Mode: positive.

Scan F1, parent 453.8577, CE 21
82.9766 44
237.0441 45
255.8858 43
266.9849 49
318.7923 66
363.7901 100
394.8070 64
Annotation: Likely inorganic or metal-containing ion. The spectrum may be mixed. Elutes at 3.1 min.

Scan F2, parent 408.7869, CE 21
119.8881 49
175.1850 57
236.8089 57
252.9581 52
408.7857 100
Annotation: Likely inorganic or metal-containing ion. Elutes at 3.1 min.

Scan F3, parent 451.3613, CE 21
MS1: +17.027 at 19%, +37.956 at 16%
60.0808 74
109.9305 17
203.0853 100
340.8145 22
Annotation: Tentative composition C27H48NO4+. What was isolated is the M+1 isotope of that ion. Elutes at 3.1 min.

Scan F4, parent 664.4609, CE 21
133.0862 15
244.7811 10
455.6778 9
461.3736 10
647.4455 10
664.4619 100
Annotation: Composition C34H66NO11+; not identified further. A better scan would help confirm this. Elutes at 3.1 min.

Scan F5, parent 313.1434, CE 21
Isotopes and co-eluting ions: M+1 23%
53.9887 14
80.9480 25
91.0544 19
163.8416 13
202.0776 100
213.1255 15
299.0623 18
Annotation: Tentative composition C19H21O4+. Elutes at 3.2 min.
Candidates for C19H20O4 [M+H]+, with the chance of each: Benzyl butyl phthalate, CCCCOC(=O)c1ccccc1C(=O)OCc1ccccc1 (15%); none of these (85%)
Peak formulas, by exact mass: m/z 91.0544 C7H7+; m/z 202.0776 C16H10+•

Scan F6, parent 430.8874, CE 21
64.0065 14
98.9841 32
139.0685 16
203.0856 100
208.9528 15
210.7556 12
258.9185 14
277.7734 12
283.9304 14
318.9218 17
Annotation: Likely inorganic or metal-containing ion. The spectrum may be mixed. Elutes at 3.2 min.

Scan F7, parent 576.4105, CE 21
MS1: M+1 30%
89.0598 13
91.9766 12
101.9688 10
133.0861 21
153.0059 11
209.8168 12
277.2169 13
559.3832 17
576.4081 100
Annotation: Composition C30H58NO9+; not identified further. Class: Benzene and substituted derivatives. A better scan would help confirm this. Elutes at 3.2 min.
Peak formulas, by exact mass: m/z 89.0598 C4H9O2+; m/z 133.0861 C6H13O3+; m/z 277.2169 C18H29O2+; m/z 559.3832 C30H55O9+ loss of NH3; m/z 576.4081 precursor

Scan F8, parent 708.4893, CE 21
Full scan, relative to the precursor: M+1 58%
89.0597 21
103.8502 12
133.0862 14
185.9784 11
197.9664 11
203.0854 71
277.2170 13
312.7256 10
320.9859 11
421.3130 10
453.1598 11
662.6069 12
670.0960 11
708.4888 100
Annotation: C36H70NO12+; most likely C36H66O12 as [M+NH4]+. No structure assigned. A better scan would help confirm this. Elutes at 3.3 min.
Candidates for C36H66O12 [M+NH4]+, with the chance of each: CCCCCCCCc1ccc(OCCOCCOCCOCCOCCOCCOCCOCCOCCOCCOCCO)cc1 (34%); Octoxynol-11, CC(C)(C)CC(C)(C)c1ccc(OCCOCCOCCOCCOCCOCCOCCOCCOCCOCCOCCO)cc1 (29%); none of these (37%)
Peak formulas, by exact mass: m/z 89.0597 C4H9O2+; m/z 133.0862 C6H13O3+; m/z 203.0854 C16H11+; m/z 277.2170 C18H29O2+; m/z 708.4888 precursor

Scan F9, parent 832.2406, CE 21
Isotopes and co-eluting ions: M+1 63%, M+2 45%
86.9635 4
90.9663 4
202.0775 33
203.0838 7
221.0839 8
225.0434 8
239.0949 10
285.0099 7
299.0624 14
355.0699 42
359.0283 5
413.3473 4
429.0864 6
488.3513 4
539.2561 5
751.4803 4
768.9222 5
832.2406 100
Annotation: Likely siloxane background ion. Elutes at 3.3 min.

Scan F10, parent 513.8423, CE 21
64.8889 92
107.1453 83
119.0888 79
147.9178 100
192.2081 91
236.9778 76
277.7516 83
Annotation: Likely inorganic or metal-containing ion. A better scan would help confirm this. Elutes at 3.3 min.

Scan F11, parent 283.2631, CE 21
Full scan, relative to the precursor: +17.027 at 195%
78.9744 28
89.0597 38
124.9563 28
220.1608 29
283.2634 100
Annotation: Tentative composition C18H35O2+. This ion alone may not settle the call. Elutes at 3.3 min.

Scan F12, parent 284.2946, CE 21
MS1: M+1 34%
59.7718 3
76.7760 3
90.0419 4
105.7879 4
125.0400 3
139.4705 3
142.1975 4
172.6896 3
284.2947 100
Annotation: Tentative composition C18H38NO+. A better scan would help confirm this. Elutes at 3.4 min.

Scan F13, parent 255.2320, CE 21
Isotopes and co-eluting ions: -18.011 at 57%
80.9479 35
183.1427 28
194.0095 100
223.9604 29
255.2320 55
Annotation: Tentative composition C16H31O2+. Much of the strong signal is not assigned to this ion. Elutes at 3.4 min.

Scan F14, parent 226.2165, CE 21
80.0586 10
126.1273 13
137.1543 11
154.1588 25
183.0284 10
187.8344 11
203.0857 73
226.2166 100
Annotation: Tentative composition C14H28NO+. A better scan would help confirm this. The spectrum may be mixed. Elutes at 3.4 min.

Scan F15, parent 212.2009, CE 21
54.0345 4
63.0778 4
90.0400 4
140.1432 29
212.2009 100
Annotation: C13H26NO+; most likely C13H25NO as [M+H]+. No structure assigned. Elutes at 3.4 min.
Peak formulas, by exact mass: m/z 54.0345 C3H4N+; m/z 140.1432 C9H18N+ loss of C4H8O; m/z 212.2009 precursor

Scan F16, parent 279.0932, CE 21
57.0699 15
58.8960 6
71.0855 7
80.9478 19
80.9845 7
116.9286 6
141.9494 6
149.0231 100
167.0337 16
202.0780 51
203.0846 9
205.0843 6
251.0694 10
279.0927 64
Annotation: Tentative composition C18H16OP+. The call may need more than this one scan. The spectrum may be mixed. Elutes at 3.4 min.

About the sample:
Source: Homo sapiens; human cytomegalovirus
Acquired on: Thermo Orbitrap Exploris 240
Preparation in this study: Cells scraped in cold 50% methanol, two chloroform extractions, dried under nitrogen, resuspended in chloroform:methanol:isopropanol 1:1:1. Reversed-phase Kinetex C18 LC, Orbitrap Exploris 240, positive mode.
Material: cultured primary fibroblast cells
Time: 72 hours post infection
Strain: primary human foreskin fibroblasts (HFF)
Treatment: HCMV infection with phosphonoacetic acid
Dose: 100 ug/mL
Method: positive mode, reversed phase C18
Title: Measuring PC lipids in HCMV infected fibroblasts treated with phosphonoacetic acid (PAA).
